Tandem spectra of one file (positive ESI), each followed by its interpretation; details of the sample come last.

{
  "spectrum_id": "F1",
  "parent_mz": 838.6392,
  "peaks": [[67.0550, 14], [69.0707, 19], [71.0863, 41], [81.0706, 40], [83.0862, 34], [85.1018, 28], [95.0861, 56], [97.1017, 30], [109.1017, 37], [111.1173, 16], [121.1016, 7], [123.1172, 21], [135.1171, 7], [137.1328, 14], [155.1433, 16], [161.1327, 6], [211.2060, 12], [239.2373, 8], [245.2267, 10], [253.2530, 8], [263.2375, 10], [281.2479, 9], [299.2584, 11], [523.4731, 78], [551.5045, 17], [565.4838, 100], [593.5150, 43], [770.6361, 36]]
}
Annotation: By mass alone: 161.1327 C12H17+, 111.1173 C8H15+, 109.1017 C8H13+, 97.1017 C7H13+, 95.0861 C7H11+, 85.1018 C6H13+, 83.0862 C6H11+, 81.0706 C6H9+, 71.0863 C5H11+, 69.0707 C5H9+, 67.0550 C5H7+. Formula: undetermined. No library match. The spectrum may be mixed. Eluted at 17.3 min. Energy setting: 27.5.

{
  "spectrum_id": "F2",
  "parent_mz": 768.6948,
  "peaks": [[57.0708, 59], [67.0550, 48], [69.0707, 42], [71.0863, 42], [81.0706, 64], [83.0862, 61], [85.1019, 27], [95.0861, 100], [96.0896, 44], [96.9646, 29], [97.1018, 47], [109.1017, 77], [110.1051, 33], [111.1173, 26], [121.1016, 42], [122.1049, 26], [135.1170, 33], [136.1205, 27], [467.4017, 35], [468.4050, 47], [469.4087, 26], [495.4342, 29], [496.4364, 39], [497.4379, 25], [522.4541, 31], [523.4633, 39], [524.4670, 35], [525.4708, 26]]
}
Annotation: By mass alone: 111.1173 C8H15+, 109.1017 C8H13+, 97.1018 C7H13+, 95.0861 C7H11+, 85.1019 C6H13+, 83.0862 C6H11+, 81.0706 C6H9+, 71.0863 C5H11+, 69.0707 C5H9+, 67.0550 C5H7+. Formula: undetermined. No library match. Eluted at 17.3 min. Energy setting: 27.5.

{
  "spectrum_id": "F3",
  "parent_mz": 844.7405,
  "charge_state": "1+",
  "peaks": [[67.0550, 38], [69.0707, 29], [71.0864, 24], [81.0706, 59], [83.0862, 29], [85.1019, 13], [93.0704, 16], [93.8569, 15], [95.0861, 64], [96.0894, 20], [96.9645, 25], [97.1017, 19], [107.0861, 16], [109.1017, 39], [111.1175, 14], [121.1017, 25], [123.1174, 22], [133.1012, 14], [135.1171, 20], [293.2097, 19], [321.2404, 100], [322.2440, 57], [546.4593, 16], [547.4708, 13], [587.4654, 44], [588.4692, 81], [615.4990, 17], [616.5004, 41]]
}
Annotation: Best ion formula, uncertain: C53H98NO6+. Eluted at 17.3 min. Energy setting: 27.5.

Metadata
Sample origin: Homo sapiens
Mass spectrometer: Thermo Q Exactive Orbitrap
Extract: hexane phase (neutral lipids)
Material: adipose tissue
Clinical group: healthy
Run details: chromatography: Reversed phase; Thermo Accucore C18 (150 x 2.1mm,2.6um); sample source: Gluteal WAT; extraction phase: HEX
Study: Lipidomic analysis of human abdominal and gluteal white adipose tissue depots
